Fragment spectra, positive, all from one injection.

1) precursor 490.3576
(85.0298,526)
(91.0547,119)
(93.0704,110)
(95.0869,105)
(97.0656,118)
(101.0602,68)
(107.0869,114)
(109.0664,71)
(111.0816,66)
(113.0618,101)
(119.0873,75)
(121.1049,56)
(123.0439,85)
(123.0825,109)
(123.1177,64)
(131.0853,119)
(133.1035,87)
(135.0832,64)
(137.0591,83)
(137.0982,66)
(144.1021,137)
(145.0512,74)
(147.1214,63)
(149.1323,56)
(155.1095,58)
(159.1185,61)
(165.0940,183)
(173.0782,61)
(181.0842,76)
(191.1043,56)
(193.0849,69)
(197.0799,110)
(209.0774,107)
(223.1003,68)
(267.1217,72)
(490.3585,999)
Fragments with one fitting formula: 149.1323 C11H17+, 144.1021 C7H14NO2+, 131.0853 C10H11+, 101.0602 C5H9O2+, 97.0656 C6H9O+, 93.0704 C7H9+, 91.0547 C7H7+. Possible markers: 91.0547 (benzyl or tropylium). No confident formula. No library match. tR 408 s.

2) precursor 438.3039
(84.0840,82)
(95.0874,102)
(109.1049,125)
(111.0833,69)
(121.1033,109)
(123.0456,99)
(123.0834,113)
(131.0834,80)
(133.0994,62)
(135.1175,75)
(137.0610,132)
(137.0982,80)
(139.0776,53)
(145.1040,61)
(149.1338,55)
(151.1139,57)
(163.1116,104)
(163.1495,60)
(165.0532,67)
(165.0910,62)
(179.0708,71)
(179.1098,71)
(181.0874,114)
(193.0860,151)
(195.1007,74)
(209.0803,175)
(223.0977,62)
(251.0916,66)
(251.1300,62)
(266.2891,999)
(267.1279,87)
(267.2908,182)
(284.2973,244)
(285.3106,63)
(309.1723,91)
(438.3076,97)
Fragments with one fitting formula: 135.1175 C10H15+. No confident formula. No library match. tR 426 s.

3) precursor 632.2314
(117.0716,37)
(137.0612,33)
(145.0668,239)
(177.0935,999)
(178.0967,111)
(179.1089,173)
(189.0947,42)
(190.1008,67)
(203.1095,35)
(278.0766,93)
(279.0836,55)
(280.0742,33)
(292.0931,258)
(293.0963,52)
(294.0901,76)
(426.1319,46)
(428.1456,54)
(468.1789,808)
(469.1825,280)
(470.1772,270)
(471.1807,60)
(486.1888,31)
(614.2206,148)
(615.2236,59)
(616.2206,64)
Precursor loses H2O to 614.2206, C6H10O5 to 470.1772. No confident formula. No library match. tR 415 s.

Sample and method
Species: Homo sapiens
Instrument: maXis
Method: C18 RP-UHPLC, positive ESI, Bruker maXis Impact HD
Material: feces (swab extract)
Extract: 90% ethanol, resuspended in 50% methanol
Data set: feeding study
